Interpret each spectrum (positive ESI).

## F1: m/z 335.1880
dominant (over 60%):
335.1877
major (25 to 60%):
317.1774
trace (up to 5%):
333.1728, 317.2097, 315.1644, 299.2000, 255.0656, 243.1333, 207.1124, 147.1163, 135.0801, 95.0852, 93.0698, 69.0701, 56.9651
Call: Best ion formula, uncertain: C19H28ClN2O+. This scan alone may not settle the call. Elutes at 4.8 min.

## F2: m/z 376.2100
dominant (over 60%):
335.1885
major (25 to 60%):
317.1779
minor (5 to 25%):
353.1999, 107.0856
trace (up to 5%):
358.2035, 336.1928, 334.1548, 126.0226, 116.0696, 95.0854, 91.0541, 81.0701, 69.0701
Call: Best ion formula, uncertain: C19H31NNaO5+. Another ion of the same compound would help confirm this. Elutes at 4.8 min.

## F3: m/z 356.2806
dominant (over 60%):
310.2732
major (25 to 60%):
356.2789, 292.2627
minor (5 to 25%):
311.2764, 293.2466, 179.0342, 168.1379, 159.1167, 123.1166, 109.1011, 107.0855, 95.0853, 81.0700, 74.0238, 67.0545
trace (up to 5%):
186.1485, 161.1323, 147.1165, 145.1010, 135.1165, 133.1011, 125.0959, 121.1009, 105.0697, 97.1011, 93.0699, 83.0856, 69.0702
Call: Best ion formula, uncertain: C20H38NO4+. This scan alone may not settle the call. Elutes at 4.8 min.
Candidates for C20H37NO4 [M+H]+, with the chance of each: NC(CCCCCCCCC=CCCCCCCCC(=O)O)C(=O)O (in silico) (0.08); 18-(carboxymethylamino)octadec-9-enoic acid, O=C(O)CCCCCCCC=CCCCCCCCCNCC(=O)O (0.06); not listed (0.86)

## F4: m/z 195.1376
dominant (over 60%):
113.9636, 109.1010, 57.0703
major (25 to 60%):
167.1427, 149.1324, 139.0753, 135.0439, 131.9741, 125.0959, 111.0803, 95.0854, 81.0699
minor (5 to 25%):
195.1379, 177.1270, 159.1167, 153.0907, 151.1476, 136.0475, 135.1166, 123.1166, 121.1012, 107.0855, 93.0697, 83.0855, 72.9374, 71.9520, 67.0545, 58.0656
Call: Ion C12H19O2+, likely [M+H]+ of C12H18O2; structure open. Elutes at 4.8 min.

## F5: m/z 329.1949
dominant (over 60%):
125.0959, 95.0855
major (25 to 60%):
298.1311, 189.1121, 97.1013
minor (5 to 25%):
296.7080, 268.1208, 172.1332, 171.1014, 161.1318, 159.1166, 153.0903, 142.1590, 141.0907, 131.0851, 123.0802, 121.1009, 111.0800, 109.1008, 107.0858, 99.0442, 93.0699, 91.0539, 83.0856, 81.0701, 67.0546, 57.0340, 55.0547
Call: Fragment formulas: 125.0959 C8H13O+, 95.0855 C7H11+. Ion C17H29O6+, likely [M+H]+ of C17H28O6; structure open. Elutes at 4.8 min.

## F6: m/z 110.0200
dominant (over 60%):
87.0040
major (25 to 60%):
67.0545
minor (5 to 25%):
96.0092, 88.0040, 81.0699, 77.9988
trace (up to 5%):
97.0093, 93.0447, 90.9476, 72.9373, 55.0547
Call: Unknown. Elutes at 4.8 min.

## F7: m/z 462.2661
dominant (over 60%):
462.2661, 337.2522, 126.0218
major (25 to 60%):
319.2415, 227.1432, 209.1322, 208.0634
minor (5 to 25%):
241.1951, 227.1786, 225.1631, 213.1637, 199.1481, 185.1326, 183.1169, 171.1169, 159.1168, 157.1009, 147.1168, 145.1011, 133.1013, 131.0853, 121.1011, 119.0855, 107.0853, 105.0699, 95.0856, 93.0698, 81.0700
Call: Fragment formulas: 337.2522 C24H33O+, 319.2415 C24H31+, 209.1322 C16H17+, 126.0218 C2H8NO3S+. Best ion formula, uncertain: C26H40NO4S+. Elutes at 4.8 min.

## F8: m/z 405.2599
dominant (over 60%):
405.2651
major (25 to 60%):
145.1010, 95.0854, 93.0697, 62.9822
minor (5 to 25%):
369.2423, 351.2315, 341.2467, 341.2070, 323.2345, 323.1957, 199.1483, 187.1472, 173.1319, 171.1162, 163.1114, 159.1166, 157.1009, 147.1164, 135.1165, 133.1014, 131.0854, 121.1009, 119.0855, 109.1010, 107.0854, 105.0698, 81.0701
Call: Ion C24H37O5+, likely [M+H]+ of C24H36O5; structure open. Elutes at 4.9 min.
Candidates for C24H36O5 [M+H]+, with the chance of each: 3alpha,11-Dihydroxy-12-oxo-5beta-chol-9(11)-en-24-oic Acid, CC(CCC(=O)O)C1CCC2C3CCC4CC(O)CCC4(C)C3=C(O)C(=O)C12C (0.11); 6,7-diketolithocholic acid, CC(CCC(=O)O)C1CCC2C3C(=O)C(=O)C4CC(O)CCC4(C)C3CCC12C (0.05); not listed (0.84)

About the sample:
Species: Mus musculus
MS platform: Q Exactive
Sample: strain: C57BL/6N; method: C18 reverse phase, positive mode, Q Exactive; sleep: ad libitum; latitude and longitude as deposited: 42.06 N, 87.67 W; time: pre sleep deprivation; extract: methanol-water (1:1); material: stool; treatment: MV
Study: ONR Primary - Stool
Keywords: sleep, GNPS, ONR, Stool, Metabolomics
MassIVE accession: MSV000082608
